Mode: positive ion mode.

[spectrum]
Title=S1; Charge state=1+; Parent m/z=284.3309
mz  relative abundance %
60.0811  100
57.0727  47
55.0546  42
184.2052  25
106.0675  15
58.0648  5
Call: C19H42N+; most likely C19H42N as [M]+. No structure assigned. Estimated probability 0.84. Retention time: 809 s.
Possible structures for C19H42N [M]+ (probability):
- cetrimonium, CCCCCCCCCCCCCCCC[N+](C)(C)C 30%
- trimethyl(4,8,12-trimethyltridecyl)azanium, CC(C)CCCC(C)CCCC(C)CCC[N+](C)(C)C 6%
- something else 64%
Peaks:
- 184.2052 C12H26N+
- 60.0811 C3H10N+
- 58.0648 C3H8N+
- 55.0546 C4H7+

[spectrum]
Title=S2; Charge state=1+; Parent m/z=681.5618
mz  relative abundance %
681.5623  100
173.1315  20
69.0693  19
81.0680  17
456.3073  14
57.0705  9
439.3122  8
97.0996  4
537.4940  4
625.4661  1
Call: Fragments with one fitting formula: 173.1315 C13H17+, 69.0693 C5H9+, 57.0705 C4H9+. Retention time: 810 s.

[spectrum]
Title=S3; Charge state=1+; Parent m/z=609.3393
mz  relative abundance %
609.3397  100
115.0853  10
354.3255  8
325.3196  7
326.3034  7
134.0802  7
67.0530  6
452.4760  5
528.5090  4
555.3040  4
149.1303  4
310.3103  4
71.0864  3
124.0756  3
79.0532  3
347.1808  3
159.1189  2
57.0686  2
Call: Best ion formula, uncertain: C34H50NaO8+. This scan alone may not settle the call. Retention time: 811 s.

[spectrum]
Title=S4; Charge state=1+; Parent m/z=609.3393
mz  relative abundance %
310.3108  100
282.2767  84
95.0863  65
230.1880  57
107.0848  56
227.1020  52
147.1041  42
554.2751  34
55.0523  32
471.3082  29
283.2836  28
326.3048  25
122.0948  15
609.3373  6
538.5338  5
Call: Best ion formula, uncertain: C34H50NaO8+. This scan alone may not settle the call. Some main peaks are unassigned, so the spectrum may be mixed. Retention time: 811 s.

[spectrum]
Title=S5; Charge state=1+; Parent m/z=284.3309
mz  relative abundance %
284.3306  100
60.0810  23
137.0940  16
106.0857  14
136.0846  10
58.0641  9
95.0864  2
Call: Composition C19H42N+; not identified further. Retention time: 811 s.

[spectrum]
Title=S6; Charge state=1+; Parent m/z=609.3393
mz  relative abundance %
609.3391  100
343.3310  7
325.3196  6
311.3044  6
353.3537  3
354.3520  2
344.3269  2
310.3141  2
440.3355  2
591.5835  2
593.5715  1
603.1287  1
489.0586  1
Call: Best ion formula, uncertain: C34H50NaO8+. This scan alone may not settle the call. Retention time: 812 s.

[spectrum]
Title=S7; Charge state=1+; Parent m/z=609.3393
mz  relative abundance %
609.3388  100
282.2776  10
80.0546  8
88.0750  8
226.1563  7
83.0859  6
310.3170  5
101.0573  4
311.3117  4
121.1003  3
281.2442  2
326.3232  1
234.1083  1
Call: Best ion formula, uncertain: C34H50NaO8+. This scan alone may not settle the call. Retention time: 812 s.

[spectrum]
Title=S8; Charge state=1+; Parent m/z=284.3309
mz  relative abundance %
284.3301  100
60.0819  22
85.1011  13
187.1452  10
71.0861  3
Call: Composition C19H42N+; not identified further. Retention time: 812 s.

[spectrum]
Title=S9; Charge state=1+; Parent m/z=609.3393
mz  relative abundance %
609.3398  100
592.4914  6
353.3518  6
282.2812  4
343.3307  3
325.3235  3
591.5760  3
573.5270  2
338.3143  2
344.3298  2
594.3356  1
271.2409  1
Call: Best ion formula, uncertain: C34H50NaO8+. This scan alone may not settle the call. Retention time: 813 s.

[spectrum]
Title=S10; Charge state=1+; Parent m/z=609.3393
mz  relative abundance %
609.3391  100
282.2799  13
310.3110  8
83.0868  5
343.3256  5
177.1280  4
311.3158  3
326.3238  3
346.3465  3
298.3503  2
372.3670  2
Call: Best ion formula, uncertain: C34H50NaO8+. This scan alone may not settle the call. Retention time: 813 s.

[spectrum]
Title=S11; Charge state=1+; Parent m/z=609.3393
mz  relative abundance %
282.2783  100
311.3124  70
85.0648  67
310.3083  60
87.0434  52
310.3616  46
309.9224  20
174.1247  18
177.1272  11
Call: Best ion formula, uncertain: C34H50NaO8+. This scan alone may not settle the call. Some main peaks are unassigned, so the spectrum may be mixed. Retention time: 813 s.

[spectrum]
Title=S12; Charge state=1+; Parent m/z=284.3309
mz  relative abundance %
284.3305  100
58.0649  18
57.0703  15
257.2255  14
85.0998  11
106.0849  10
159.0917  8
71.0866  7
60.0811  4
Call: Composition C19H42N+; not identified further. Retention time: 814 s.

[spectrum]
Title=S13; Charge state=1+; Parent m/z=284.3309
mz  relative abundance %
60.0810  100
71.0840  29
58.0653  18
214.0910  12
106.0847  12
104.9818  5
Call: Composition C19H42N+; not identified further. This scan alone may not settle the call. Estimated probability 0.98. Retention time: 814 s.
Peaks:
- 60.0810 C3H10N+
- 58.0653 C3H8N+

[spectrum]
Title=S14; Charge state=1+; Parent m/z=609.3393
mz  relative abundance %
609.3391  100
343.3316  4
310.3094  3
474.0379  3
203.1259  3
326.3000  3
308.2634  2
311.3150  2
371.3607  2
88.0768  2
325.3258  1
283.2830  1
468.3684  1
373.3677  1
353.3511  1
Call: Best ion formula, uncertain: C34H50NaO8+. This scan alone may not settle the call. Retention time: 814 s.

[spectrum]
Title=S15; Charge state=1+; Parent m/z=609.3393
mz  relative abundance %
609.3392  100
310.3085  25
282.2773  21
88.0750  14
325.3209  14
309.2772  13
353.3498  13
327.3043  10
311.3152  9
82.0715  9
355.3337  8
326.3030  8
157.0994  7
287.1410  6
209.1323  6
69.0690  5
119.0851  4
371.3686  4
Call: Best ion formula, uncertain: C34H50NaO8+. This scan alone may not settle the call. Retention time: 814 s.

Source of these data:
Mass spectrometer: 6545 Q-TOF LC/MS
Study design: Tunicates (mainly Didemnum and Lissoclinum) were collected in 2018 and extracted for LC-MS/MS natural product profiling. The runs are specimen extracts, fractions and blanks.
Method: Agilent 6545 Q-TOF LC/MS
Run type: blank
Title: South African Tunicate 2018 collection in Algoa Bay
